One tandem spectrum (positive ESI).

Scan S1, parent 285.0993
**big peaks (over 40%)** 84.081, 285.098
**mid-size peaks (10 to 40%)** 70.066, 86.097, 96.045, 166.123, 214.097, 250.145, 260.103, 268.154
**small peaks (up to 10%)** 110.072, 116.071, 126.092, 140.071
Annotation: Fragments with one fitting formula: 166.123 C10H16NO+, 126.092 C7H12NO+, 116.071 C5H10NO2+, 96.045 C5H6NO+, 86.097 C5H12N+, 84.081 C5H10N+, 70.066 C4H8N+. Often a marker: 86.097 (leucine or isoleucine immonium), 84.081 (lysine or pipecolate immonium), 70.066 (proline immonium); isomers are possible. RT = 122 s

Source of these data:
Species: Homo sapiens
Mass spectrometer: Q Exactive
Material: feces
Time: visit T1
Method: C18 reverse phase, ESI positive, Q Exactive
Extract: methanol-water (1:1)
Treatment: anti-inflammatory diet
Clinical group: rheumatoid arthritis
Data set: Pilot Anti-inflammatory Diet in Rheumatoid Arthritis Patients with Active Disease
